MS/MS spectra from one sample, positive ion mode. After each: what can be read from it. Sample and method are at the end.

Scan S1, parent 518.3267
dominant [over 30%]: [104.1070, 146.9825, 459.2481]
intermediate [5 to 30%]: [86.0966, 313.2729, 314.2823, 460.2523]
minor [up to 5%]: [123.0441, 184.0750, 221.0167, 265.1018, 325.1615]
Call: Probably LPC 16:0, C24H50NO7P, as [M+Na]+. Confidence 0.71. Elutes at 6.7 min.
Peaks:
  86.0966 = C5H12N+
  104.1070 = C5H14NO+
  313.2729 = C19H37O3+
  459.2481 = C21H41NaO7P+ (loss of C3H9N)

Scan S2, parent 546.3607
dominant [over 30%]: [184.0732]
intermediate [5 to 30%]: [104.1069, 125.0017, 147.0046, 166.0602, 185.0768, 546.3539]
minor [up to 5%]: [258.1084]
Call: Probably LPC 20:3, C28H52NO7P, as [M+H]+. Confidence 0.71. Elutes at 6.7 min.
Peaks:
  104.1069 = C5H14NO+
  147.0046 = CH8O6P+
  184.0732 = C5H15NO4P+
  258.1084 = C8H21NO6P+
  546.3539 = precursor

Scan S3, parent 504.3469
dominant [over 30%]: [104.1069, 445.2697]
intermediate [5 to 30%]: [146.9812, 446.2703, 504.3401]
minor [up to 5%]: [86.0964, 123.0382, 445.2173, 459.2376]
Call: A weak lead: LPC O-16:0, C24H52NO6P, [M+Na]+. Confidence 0.63. Elutes at 6.9 min.
Peaks:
  86.0964 = C5H12N+
  104.1069 = C5H14NO+
  146.9812 = C2H5NaO4P+
  445.2697 = C21H43NaO6P+ (loss of C3H9N)
  504.3401 = precursor

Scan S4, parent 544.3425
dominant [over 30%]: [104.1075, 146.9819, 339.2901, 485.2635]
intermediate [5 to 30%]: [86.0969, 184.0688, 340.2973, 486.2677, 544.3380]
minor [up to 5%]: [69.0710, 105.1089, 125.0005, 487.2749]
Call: A weak lead: LPC 18:1, C26H52NO7P, [M+Na]+. Confidence 0.59. Elutes at 6.9 min.
Peaks:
  86.0969 = C5H12N+
  104.1075 = C5H14NO+
  146.9819 = C2H5NaO4P+
  485.2635 = C23H43NaO7P+ (loss of C3H9N)
  487.2749 = C23H45NaO7P+ (loss of C3H7N)
  544.3380 = precursor

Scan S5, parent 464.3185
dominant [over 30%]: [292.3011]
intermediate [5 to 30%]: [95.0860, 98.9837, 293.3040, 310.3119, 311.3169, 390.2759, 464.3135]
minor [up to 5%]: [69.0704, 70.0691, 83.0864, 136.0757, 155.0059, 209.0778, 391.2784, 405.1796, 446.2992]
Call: C23H47NO6P+; most likely C23H46NO6P as [M+H]+. No structure assigned. Class: Glycerophospholipids. This scan alone may not settle the call. Confidence 0.91. Elutes at 7.0 min.
Peaks:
  95.0860 = C7H11+
  98.9837 = H4O4P+
  292.3011 = C20H38N+
  310.3119 = C20H40NO+
  390.2759 = C20H41NO4P+ (loss of C3H6O2)
  446.2992 = C23H45NO5P+ (loss of H2O)
  464.3135 = precursor
Ranked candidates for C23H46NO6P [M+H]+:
  CCCCCC=CCC=CCCCCCCCCNCCOP(=O)(O)OCC(O)CO (in silico) (12%)
  not listed (88%)

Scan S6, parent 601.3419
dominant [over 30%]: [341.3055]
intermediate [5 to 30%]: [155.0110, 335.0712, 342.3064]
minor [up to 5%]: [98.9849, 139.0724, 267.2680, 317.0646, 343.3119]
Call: Probably LPI 18:0, C27H53O12P, as [M+H]+. This scan alone may not settle the call. Confidence 0.70. Elutes at 7.2 min.
Peaks:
  335.0712 = C9H20O11P+
  341.3055 = C21H41O3+

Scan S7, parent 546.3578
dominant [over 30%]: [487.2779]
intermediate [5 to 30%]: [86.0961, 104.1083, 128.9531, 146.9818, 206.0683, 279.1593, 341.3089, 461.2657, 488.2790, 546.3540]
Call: A weak lead: LPC 18:0, C26H54NO7P, [M+Na]+. This scan alone may not settle the call. Confidence 0.51. Elutes at 7.4 min.
Peaks:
  86.0961 = C5H12N+
  104.1083 = C5H14NO+
  146.9818 = C2H5NaO4P+
  461.2657 = C21H43NaO7P+ (loss of C5H11N)
  487.2779 = C23H45NaO7P+ (loss of C3H9N)
  546.3540 = precursor

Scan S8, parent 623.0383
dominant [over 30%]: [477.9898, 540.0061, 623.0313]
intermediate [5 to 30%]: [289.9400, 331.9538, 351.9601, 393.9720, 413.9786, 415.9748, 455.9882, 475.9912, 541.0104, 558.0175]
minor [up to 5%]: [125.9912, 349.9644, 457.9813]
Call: Likely inorganic or metal-containing ion. This scan alone may not settle the call. Confidence 0.75. Elutes at 7.5 min.

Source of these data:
Organism: Homo sapiens
Instrument: maXis
Study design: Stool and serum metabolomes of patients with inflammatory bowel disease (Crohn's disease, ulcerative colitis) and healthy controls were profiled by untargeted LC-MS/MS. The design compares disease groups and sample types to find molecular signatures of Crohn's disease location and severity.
Sample metadata: clinical group: Crohn's disease; material: feces
Project: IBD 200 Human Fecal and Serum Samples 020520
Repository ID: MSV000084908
